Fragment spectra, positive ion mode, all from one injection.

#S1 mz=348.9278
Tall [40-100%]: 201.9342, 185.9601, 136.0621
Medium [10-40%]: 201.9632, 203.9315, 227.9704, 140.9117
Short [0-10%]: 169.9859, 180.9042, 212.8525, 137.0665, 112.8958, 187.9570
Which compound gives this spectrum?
Reads as inorganic or metal-containing ion. Estimated probability 0.80. tR 0.3 min.

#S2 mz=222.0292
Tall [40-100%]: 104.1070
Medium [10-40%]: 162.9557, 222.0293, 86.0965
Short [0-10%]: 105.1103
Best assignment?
Neutral losses: C3H9N to 162.9557. Likely Phosphocholine, C[N+](C)(C)CCOP(=O)([O-])O (C5H14NO4P, [M+K]+). Likely class: Organic phosphoric acids and derivatives. Estimated probability 0.80. tR 0.3 min.
Chance of each structure for C5H14NO4P [M+K]+: 80% Phosphocholine, C[N+](C)(C)CCOP(=O)([O-])O; 20% something else

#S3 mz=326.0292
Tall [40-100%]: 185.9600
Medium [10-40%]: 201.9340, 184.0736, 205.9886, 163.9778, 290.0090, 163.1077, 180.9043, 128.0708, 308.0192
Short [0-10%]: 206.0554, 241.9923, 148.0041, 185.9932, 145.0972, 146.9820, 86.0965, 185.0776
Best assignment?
Neutral losses: H2O to 308.0192, 2 H2O to 290.0090, C6H10O5 to 163.9778. No formula scored well. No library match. tR 0.4 min.

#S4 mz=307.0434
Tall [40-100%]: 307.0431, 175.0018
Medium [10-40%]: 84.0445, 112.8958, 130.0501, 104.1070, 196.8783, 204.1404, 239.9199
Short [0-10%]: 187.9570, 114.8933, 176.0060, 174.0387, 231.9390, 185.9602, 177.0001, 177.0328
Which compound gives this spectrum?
Neutral losses: C5H8O4 to 175.0018. Fragments with one fitting formula: 130.0501 C5H8NO3+, 104.1070 C5H14NO+, 84.0445 C4H6NO+. Commonly read as 84.0445 (glutamate or glutamine fragment), though other structures fit. No formula scored well. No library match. tR 0.3 min.

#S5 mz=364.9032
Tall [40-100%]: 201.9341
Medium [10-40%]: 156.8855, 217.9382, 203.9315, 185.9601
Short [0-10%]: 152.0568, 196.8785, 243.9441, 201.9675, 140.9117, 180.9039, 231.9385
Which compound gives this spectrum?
Reads as inorganic or metal-containing ion. Estimated probability 0.80. tR 0.3 min.

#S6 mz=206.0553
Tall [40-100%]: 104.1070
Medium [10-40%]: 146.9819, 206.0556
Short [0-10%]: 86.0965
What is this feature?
Neutral losses: C3H9N to 146.9819. Fragment formulas: 146.9819 C2H5NaO4P+, 104.1070 C5H14NO+. Tentatively Phosphocholine, C[N+](C)(C)CCOP(=O)([O-])O (C5H14NO4P, [M+Na]+). Estimated probability 0.60. tR 0.3 min.
Chance of each structure for C5H14NO4P [M+Na]+: 60% Phosphocholine, C[N+](C)(C)CCOP(=O)([O-])O; 40% something else

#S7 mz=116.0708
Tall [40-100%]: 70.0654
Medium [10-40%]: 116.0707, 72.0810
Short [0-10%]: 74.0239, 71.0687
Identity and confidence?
Neutral losses: CO2 to 72.0810, CH2O2 to 70.0654. Likely Proline, O=C(O)C1CCCN1 (C5H9NO2, [M+H]+). Likely class: Carboxylic acids and derivatives. Estimated probability 0.78. tR 0.3 min.
Chance of each structure for C5H9NO2 [M+H]+: 78% Proline, O=C(O)C1CCCN1; 22% something else

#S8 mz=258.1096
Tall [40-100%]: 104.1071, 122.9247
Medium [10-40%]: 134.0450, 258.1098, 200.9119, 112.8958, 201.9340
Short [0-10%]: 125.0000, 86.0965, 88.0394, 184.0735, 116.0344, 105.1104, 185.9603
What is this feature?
The ion is C8H21NO6P+. tR 0.3 min.

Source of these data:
Sample origin: Mus musculus
Instrument: Q-Exactive
Preparation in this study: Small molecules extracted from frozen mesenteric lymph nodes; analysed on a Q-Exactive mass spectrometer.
Sample metadata: latitude and longitude as deposited: 32.84 N, 117.26 W; material: mesenteric lymph node; treatment: IHH exposure in chamber; time: 4 weeks; genotype: LDLR knockout; medium: high-fat diet
Title: Mouse Mesenteric Lymph Node Metabolites
Accession: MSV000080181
